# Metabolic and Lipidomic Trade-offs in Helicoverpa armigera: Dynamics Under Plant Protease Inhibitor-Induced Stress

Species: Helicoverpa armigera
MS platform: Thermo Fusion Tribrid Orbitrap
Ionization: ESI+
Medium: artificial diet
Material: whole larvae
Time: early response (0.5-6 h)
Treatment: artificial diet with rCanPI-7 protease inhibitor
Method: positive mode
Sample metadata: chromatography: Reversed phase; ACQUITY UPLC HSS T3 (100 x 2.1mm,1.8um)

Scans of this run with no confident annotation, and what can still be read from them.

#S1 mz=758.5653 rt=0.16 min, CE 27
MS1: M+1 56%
{124.858, 42};{148.830, 69};{148.840, 86};{148.849, 103};{148.860, 73};{148.868, 52};{184.072, 999} C5H15NO4P+;{218.832, 40};{227.079, 40};{299.059, 53};{418.285, 45};{571.502, 40} C38H67O3+;{653.385, 42};{688.727, 48};{710.751, 45}
Annotation: Ion C42H81NO8P+, likely [M+H]+ of C42H80NO8P; structure open. (p = 0.77)

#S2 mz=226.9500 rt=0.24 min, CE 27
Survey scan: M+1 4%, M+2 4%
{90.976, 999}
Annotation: Reads as salt cluster ion (C3HO4F3Na3+). (p = 0.97)

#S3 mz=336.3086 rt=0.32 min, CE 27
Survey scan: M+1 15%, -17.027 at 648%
{80.947, 154};{85.101, 299} C6H13+;{103.075, 999} C5H11O2+;{183.948, 109};{286.030, 115};{312.339, 130}
Annotation: Tentative composition C18H42NO4+. This ion alone may not settle the call. (p = 0.83)

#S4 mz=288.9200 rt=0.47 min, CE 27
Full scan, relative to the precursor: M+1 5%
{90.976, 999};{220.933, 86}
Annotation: Reads as inorganic or metal-containing ion. (p = 0.65)

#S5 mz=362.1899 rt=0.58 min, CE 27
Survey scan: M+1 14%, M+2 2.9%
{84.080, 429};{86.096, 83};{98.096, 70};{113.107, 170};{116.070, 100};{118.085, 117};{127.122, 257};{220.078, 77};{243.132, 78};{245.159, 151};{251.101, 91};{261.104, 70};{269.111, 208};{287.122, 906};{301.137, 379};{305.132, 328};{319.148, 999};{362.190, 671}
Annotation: Small ions: 127.122 C7H15N2+, 118.085 C5H12NO2+, 116.070 C5H10NO2+, 113.107 C6H13N2+, 98.096 C6H12N+, 86.096 C5H12N+, 84.080 C5H10N+. Tentative formulas, best first: C19H28N3O2S+ (86% of fragment height).

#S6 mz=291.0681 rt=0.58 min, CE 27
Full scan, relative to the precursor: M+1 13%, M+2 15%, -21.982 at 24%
{84.080, 163} C5H10N+;{116.070, 95} C5H10NO2+;{127.086, 89} C6H11N2O+;{128.070, 149} C6H10NO2+;{129.073, 64};{130.085, 63};{134.080, 62};{141.101, 136};{146.080, 87};{148.829, 90};{148.840, 122};{148.850, 121};{148.860, 75};{159.027, 999} C5H4N4NaO+;{174.054, 128};{174.073, 172};{176.089, 75};{254.307, 62}
Annotation: Tentatively Inosine, O=c1nc[nH]c2c1ncn2C1OC(CO)C(O)C1O or a related isomer (C10H12N4O5, [M+Na]+). A better scan would help confirm this. (p = 0.59).
Structure candidates for C10H12N4O5 [M+Na]+, most likely first: Inosine, O=c1nc[nH]c2c1ncn2C1OC(CO)C(O)C1O, p=0.34; Allopurinol riboside, OCC1OC(n2ncc3c(O)ncnc32)C(O)C1O, p=0.07; something else, p=0.59

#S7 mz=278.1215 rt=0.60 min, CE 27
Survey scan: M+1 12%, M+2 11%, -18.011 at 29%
{100.075, 89} C5H10NO+;{128.070, 999} C6H10NO2+;{242.065, 42}
Annotation: Tentative composition C11H20NO7+. (p = 0.79)

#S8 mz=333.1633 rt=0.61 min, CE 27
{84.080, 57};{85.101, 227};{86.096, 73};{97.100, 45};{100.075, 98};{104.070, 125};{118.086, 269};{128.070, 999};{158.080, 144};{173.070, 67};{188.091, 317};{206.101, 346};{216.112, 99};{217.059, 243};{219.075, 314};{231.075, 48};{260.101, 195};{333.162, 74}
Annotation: Small ions: 118.086 C5H12NO2+, 104.070 C4H10NO2+, 86.096 C5H12N+, 85.101 C6H13+, 84.080 C5H10N+. Tentative formulas, best first: C14H25N2O7+ (88% of fragment height). The spectrum may be mixed.
